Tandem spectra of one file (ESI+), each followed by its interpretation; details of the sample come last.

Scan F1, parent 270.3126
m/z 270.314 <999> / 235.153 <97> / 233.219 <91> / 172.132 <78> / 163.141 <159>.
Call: Best ion formula, uncertain: C18H40N+. This scan alone may not settle the call. Retention 405 s.

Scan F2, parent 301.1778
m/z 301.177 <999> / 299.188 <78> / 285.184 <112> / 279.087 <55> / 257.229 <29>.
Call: Best ion formula, uncertain: C19H25O3+. Retention 333 s.

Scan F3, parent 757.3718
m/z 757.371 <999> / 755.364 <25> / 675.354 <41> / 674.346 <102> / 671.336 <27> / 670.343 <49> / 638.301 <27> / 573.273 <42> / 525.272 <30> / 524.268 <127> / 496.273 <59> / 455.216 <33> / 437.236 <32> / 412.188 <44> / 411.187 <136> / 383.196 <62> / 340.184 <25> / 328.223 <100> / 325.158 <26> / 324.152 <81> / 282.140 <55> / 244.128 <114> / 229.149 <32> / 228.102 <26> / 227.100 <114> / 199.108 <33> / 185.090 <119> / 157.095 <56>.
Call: Ion C32H53N8O13+, likely [M+H]+ of C32H52N8O13; structure open. This scan alone may not settle the call. Retention 135 s.
Fragment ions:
757.371 = C32H53N8O13+ (precursor)
675.354 = C29H51N6O12+ (loss of C3H2N2O)
671.336 = C28H47N8O11+ (loss of C4H6O2)
670.343 = C29H48N7O11+ (loss of C3H5NO2)
282.140 = C8H20N5O6+
199.108 = C9H15N2O3+

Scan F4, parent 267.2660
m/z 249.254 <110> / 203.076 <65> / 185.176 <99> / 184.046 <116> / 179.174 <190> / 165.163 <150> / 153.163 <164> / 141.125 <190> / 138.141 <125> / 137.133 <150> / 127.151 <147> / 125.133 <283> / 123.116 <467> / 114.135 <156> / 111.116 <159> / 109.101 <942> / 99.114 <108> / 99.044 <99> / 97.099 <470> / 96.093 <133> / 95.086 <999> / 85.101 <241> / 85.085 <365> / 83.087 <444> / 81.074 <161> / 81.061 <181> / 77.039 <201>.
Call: Best ion formula, uncertain: C18H35O+. Retention 493 s.
Fragment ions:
165.163 = C12H21+ (loss of C6H14O)
153.163 = C11H21+ (loss of C7H14O)
137.133 = C10H17+ (loss of C8H18O)
125.133 = C9H17+ (loss of C9H18O)
123.116 = C9H15+ (loss of C9H20O)
111.116 = C8H15+ (loss of C10H20O)
109.101 = C8H13+ (loss of C10H22O)
97.099 = C7H13+ (loss of C11H22O)
95.086 = C7H11+ (loss of C11H24O)
85.101 = C6H13+ (loss of C12H22O)
83.087 = C6H11+ (loss of C12H24O)

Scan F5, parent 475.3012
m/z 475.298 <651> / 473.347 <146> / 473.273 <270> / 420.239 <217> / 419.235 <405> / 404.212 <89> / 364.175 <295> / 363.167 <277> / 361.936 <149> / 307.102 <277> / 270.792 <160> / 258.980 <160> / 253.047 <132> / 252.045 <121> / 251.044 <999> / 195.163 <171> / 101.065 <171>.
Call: Ion formula C28H44O4P+; adduct and structure open. This scan alone may not settle the call. Retention 430 s.

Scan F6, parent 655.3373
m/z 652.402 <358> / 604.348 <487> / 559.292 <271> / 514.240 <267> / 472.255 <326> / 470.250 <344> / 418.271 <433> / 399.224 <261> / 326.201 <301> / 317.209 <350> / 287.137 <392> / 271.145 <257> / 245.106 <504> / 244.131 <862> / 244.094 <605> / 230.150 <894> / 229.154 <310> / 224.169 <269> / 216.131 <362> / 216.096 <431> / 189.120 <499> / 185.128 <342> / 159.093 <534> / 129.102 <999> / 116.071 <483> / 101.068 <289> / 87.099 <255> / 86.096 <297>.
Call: By mass alone: 116.071 C5H10NO2+, 86.096 C5H12N+. No confident formula. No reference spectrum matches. Retention 249 s.

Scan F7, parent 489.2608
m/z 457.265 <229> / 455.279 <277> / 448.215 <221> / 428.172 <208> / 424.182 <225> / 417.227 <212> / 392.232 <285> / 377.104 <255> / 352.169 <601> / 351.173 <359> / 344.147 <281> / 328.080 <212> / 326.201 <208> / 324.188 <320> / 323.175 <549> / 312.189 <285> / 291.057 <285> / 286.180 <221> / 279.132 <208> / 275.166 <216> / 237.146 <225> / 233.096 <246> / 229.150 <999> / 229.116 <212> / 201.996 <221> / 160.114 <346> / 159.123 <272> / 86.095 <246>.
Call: Neutral losses: C8H13NO5 to 286.180. By mass alone: 86.095 C5H12N+. No confident formula. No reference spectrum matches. Retention 264 s.

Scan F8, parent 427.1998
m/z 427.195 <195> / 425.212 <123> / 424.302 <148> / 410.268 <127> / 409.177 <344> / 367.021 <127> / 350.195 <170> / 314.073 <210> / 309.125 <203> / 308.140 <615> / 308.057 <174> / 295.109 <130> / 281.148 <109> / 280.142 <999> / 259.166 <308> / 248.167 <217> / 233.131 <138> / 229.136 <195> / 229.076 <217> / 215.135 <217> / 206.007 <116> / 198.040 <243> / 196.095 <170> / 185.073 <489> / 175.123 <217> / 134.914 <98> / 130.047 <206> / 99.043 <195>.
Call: Ion C22H27N4O5+, likely [M+H]+ of C22H26N4O5; structure open. This scan alone may not settle the call. Retention 285 s.
Fragment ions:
427.195 = C22H27N4O5+ (precursor)
309.125 = C18H17N2O3+ (loss of C4H10N2O2)
308.140 = C18H18N3O2+ (loss of C4H9NO3)
295.109 = C17H15N2O3+ (loss of C5H12N2O2)
248.167 = C15H22NO2+ (loss of C7H5N3O3)
233.131 = C18H17+ (loss of C4H10N4O5)
229.136 = C14H17N2O+ (loss of C8H10N2O4)
229.076 = C16H9N2+ (loss of C6H18N2O5)
198.040 = C8H8NO5+
175.123 = C11H15N2+
Ranked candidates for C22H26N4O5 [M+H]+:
CC(C)CC(NC(=O)c1cc2c(cn1)[nH]c1ccccc12)C(=O)NC(C(=O)O)C(C)O, p=0.05
CCC(C)C(NC(=O)c1cc2c(cn1)[nH]c1ccccc12)C(=O)NC(C(=O)O)C(C)O, p=0.05
other, p=0.90

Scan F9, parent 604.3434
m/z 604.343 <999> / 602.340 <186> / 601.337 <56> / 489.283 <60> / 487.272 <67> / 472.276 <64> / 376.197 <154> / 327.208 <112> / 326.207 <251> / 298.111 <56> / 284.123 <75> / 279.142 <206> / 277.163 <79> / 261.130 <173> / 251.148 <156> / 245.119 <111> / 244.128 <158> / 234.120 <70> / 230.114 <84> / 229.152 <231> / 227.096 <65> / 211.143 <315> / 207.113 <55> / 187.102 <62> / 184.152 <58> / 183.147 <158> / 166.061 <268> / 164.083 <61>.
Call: Ion C29H46N7O7+, likely [M+H]+ of C29H45N7O7; structure open. This scan alone may not settle the call. Retention 194 s.
Fragment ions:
234.120 = C7H16N5O4+
229.152 = C11H21N2O3+
227.096 = C5H15N4O6+
211.143 = C11H19N2O2+
207.113 = C11H15N2O2+
166.061 = C7H8N3O2+

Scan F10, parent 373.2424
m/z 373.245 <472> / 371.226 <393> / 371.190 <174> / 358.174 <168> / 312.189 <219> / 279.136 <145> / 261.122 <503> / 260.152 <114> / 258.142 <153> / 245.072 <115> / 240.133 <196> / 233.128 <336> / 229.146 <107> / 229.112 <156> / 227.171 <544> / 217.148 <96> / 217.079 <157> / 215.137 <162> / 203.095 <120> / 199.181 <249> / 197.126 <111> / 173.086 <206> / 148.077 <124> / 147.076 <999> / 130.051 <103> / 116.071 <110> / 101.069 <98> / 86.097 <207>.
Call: By mass alone: 116.071 C5H10NO2+, 101.069 C4H9N2O+, 86.097 C5H12N+. No confident formula. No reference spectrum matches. Retention 92 s.

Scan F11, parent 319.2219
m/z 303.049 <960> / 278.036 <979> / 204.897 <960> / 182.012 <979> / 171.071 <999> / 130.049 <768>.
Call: Ion formula C18H32NaO3+; adduct and structure open. This ion alone may not settle the call. Retention 376 s.

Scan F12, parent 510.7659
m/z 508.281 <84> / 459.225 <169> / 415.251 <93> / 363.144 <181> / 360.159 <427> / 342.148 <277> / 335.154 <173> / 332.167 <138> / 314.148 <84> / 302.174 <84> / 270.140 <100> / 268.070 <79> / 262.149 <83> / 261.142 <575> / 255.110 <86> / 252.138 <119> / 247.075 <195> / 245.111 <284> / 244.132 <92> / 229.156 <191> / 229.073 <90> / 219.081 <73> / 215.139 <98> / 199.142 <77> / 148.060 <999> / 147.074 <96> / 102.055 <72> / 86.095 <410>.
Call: By mass alone: 102.055 C4H8NO2+, 86.095 C5H12N+. No confident formula. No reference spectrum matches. Retention 237 s.

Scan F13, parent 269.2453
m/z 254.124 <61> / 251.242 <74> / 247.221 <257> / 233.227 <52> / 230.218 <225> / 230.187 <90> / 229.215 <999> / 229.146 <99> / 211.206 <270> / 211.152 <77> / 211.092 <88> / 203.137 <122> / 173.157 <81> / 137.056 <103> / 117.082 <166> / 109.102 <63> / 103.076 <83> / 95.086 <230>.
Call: By mass alone: 109.102 C8H13+, 95.086 C7H11+. Tentative formulas, best first: C17H33O2+ (score 0.36, explains 41%). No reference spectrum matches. Retention 420 s.

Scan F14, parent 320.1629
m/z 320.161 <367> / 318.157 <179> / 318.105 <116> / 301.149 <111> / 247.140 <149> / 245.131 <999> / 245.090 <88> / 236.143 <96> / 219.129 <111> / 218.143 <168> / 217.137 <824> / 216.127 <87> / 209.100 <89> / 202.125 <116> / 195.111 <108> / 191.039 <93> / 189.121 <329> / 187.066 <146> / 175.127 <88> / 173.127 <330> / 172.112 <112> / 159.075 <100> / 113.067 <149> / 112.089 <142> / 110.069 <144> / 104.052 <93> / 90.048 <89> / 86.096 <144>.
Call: Ion C13H26N3O4S+, likely [M+H]+ of C13H25N3O4S; structure open. This scan alone may not settle the call. Retention 90 s.
Fragment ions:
245.131 = C11H21N2O2S+ (loss of C2H5NO2)
236.143 = C9H22N3O2S+ (loss of C4H4O2)
217.137 = C10H21N2OS+ (loss of C3H5NO3)
209.100 = C12H17OS+ (loss of CH9N3O3)
202.125 = C10H20NOS+ (loss of C3H6N2O3)
195.111 = C10H15N2O2+ (loss of C3H11NO2S)
189.121 = C8H17N2O3+ (loss of C5H9NOS)
175.127 = C8H19N2S+ (loss of C5H7NO4)
173.127 = C8H17N2O2+ (loss of C5H9NO2S)
172.112 = C12H14N+ (loss of CH12N2O4S)
159.075 = C6H11N2O3+ (loss of C7H15NOS)
110.069 = C5H8N3+
104.052 = C4H10NS+
86.096 = C5H12N+
Ranked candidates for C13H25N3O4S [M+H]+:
Met-Leu-Gly, CSCCC(N)C(=O)NC(CC(C)C)C(=O)NCC(=O)O, p=0.10
Met-Ile-Gly, CCC(C)C(NC(=O)C(N)CCSC)C(=O)NCC(=O)O, p=0.10
other, p=0.80

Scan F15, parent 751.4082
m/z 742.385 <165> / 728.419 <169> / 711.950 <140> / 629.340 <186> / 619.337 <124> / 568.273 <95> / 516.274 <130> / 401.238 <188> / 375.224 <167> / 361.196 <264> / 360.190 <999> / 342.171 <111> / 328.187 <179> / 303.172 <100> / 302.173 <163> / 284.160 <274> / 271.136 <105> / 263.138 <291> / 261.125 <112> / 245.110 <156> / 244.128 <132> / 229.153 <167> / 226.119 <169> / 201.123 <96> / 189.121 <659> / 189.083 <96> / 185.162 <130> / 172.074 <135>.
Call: No confident formula. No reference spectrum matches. Retention 234 s.

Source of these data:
Organism: Staphylococcus epidermidis
Instrument: maXis
Study design: Staphylococcus strains isolated from healthy human skin were cultured and their extracts analysed by LC-MS/MS. The data were used to find non-ribosomal peptides (e.g. lugdunin) by matching spectra to genomes. Some extracts were cleaned with a phospholipid removal kit and others were not.
Extract: methanol
Material: bacterial culture supernatant extract
Setting: healthy human skin isolate
Medium: Tryptic Soy Broth
Study: Staphylococcus healthy skin isolates
MassIVE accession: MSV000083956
